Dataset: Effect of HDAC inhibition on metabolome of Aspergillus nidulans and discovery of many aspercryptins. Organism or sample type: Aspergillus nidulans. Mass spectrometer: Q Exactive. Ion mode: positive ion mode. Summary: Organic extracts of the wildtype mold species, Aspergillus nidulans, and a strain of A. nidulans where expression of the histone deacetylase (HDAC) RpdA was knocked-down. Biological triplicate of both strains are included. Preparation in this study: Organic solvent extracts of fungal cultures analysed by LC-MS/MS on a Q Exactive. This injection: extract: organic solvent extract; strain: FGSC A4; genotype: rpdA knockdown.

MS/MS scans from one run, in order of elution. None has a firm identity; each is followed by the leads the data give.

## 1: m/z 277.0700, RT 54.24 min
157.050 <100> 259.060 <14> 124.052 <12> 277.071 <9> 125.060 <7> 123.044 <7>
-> Ion formula probably C14H13O6+. Estimated probability 0.53.
Peak assignments: m/z 123.044 C7H7O2+; m/z 124.052 C7H8O2+•; m/z 125.060 C7H9O2+; m/z 157.050 C7H9O4+; m/z 259.060 C14H11O5+ (H2O lost); m/z 277.071 precursor

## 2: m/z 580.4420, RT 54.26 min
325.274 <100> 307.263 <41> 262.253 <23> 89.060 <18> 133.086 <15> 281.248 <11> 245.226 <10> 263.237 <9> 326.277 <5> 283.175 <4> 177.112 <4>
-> Composition C30H62NO9+; not identified further. Estimated probability 0.94.
Peak assignments: m/z 89.060 C4H9O2+; m/z 133.086 C6H13O3+; m/z 177.112 C8H17O4+; m/z 245.226 C18H29+; m/z 262.253 C18H32N+; m/z 263.237 C18H31O+; m/z 281.248 C18H33O2+; m/z 283.175 C12H27O7+; m/z 307.263 C20H35O2+

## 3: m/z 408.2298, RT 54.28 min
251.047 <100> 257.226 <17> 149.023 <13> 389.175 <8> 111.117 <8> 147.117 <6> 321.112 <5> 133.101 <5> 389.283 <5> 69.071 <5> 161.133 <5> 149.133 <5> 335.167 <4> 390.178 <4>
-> Low-mass fragments fit 149.023 C8H5O3+, 147.117 C11H15+, 133.101 C10H13+, 111.117 C8H15+, 69.071 C5H9+. Formula: undetermined. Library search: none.

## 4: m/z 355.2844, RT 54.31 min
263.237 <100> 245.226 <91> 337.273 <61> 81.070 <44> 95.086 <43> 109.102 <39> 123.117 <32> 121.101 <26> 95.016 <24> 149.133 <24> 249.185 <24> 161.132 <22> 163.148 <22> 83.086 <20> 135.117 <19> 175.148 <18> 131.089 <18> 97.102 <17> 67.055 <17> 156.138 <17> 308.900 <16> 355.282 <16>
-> Composition C21H39O4+; not identified further. Estimated probability 1.00.
Peak assignments: m/z 67.055 C5H7+; m/z 81.070 C6H9+; m/z 83.086 C6H11+; m/z 95.086 C7H11+; m/z 97.102 C7H13+; m/z 109.102 C8H13+; m/z 121.101 C9H13+; m/z 123.117 C9H15+; m/z 135.117 C10H15+; m/z 149.133 C11H17+; m/z 161.132 C12H17+; m/z 163.148 C12H19+; m/z 175.148 C13H19+; m/z 245.226 C18H29+; m/z 355.282 precursor

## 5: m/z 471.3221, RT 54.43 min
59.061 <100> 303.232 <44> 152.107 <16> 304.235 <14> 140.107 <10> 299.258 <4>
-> Ion formula probably C28H43N2O4+. Estimated probability 0.81.
Peak assignments: m/z 59.061 C2H7N2+; m/z 140.107 C8H14NO+; m/z 152.107 C9H14NO+; m/z 299.258 C18H35O3+

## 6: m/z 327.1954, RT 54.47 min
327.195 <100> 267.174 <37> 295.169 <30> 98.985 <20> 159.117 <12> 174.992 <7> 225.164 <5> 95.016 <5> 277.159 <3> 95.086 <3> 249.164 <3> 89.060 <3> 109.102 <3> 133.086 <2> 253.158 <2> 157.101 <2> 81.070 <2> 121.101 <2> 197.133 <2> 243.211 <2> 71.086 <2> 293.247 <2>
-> Composition C21H27O3+; not identified further.

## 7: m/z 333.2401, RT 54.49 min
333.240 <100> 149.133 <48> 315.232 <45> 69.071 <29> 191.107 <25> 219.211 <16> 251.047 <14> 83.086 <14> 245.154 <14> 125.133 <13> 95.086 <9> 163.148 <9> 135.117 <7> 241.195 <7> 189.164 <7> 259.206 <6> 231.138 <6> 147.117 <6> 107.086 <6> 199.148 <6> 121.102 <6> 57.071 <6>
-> Low-mass fragments fit 163.148 C12H19+, 149.133 C11H17+, 135.117 C10H15+, 125.133 C9H17+, 121.102 C9H13+, 107.086 C8H11+, 95.086 C7H11+, 83.086 C6H11+, 69.071 C5H9+. Formula: undetermined. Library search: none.

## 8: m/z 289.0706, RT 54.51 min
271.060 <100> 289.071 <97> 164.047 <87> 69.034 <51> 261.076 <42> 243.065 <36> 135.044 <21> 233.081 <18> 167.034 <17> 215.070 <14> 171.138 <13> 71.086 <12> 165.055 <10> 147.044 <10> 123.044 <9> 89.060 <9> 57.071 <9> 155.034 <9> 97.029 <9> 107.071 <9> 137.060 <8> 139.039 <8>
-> C15H13O6+; most likely C15H12O6 as [M+H]+. No structure assigned. Estimated probability 0.94.
Peak assignments: m/z 69.034 C4H5O+; m/z 97.029 C5H5O2+; m/z 123.044 C7H7O2+; m/z 135.044 C8H7O2+; m/z 137.060 C8H9O2+; m/z 139.039 C7H7O3+; m/z 147.044 C9H7O2+; m/z 155.034 C7H7O4+; m/z 164.047 C9H8O3+•; m/z 165.055 C9H9O3+; m/z 167.034 C8H7O4+; m/z 215.070 C13H11O3+ (C2H2O3 lost); m/z 233.081 C13H13O4+ (C2O2 lost); m/z 243.065 C14H11O4+ (CH2O2 lost); m/z 261.076 C14H13O5+ (CO lost); m/z 289.071 precursor

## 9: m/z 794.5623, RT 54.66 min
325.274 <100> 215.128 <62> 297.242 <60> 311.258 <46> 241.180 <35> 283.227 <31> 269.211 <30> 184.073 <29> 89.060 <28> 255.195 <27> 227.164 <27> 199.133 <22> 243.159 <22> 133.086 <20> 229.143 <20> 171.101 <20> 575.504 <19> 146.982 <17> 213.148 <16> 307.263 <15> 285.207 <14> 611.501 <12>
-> Low-mass fragments fit 133.086 C6H13O3+, 89.060 C4H9O2+. Formula: undetermined. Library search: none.

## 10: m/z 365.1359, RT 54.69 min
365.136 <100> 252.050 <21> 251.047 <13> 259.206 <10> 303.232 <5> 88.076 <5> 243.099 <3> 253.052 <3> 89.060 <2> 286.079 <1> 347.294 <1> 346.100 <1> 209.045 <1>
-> Composition C20H22NaO5+; not identified further. This ion alone may not settle the call.

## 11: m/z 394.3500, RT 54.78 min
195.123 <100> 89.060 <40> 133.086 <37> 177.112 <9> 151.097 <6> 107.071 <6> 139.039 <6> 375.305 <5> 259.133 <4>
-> Low-mass fragments fit 133.086 C6H13O3+, 107.071 C4H11O3+, 89.060 C4H9O2+. Formula: undetermined. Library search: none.

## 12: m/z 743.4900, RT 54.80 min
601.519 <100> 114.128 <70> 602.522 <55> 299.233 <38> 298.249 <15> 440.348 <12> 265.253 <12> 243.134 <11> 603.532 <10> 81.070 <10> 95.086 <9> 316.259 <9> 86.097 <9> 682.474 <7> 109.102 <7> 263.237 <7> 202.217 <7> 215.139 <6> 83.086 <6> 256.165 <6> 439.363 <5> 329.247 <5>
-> Ion formula probably C36H67N6O10+. Estimated probability 0.53.
Peak assignments: m/z 81.070 C6H9+; m/z 83.086 C6H11+; m/z 86.097 C5H12N+; m/z 95.086 C7H11+; m/z 109.102 C8H13+; m/z 114.128 C7H16N+; m/z 202.217 C12H28NO+; m/z 215.139 C10H19N2O3+; m/z 243.134 C11H19N2O4+; m/z 265.253 C18H33O+; m/z 439.363 C19H47N6O5+; m/z 440.348 C22H44N6O3+•

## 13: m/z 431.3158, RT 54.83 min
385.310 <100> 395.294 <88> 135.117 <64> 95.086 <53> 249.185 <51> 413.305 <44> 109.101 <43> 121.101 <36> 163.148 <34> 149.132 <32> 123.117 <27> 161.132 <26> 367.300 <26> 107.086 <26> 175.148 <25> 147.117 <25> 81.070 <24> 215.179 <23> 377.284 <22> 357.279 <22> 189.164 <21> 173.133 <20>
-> Composition C27H43O4+; not identified further. Estimated probability 0.99.
Peak assignments: m/z 81.070 C6H9+; m/z 95.086 C7H11+; m/z 107.086 C8H11+; m/z 109.101 C8H13+; m/z 121.101 C9H13+; m/z 123.117 C9H15+; m/z 135.117 C10H15+; m/z 147.117 C11H15+; m/z 149.132 C11H17+; m/z 161.132 C12H17+; m/z 163.148 C12H19+; m/z 173.133 C13H17+; m/z 175.148 C13H19+; m/z 189.164 C14H21+; m/z 215.179 C16H23+; m/z 249.185 C16H25O2+; m/z 357.279 C24H37O2+ (C3H6O2 lost); m/z 367.300 C26H39O+ (CH2O2 + H2O lost); m/z 395.294 C27H39O2+ (2 H2O lost)

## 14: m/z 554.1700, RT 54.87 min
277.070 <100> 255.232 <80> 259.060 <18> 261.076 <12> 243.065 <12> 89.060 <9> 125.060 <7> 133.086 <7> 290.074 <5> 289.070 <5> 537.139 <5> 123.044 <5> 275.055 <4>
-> Low-mass fragments fit 133.086 C6H13O3+, 125.060 C7H9O2+, 89.060 C4H9O2+. Formula: undetermined. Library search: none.

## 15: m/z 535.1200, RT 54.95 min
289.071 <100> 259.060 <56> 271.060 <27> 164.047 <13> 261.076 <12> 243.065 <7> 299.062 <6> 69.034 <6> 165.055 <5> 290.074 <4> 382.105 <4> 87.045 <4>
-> Low-mass fragments fit 69.034 C4H5O+. Formula candidates: C26H24NaO11+ (94% of fragment height). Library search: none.
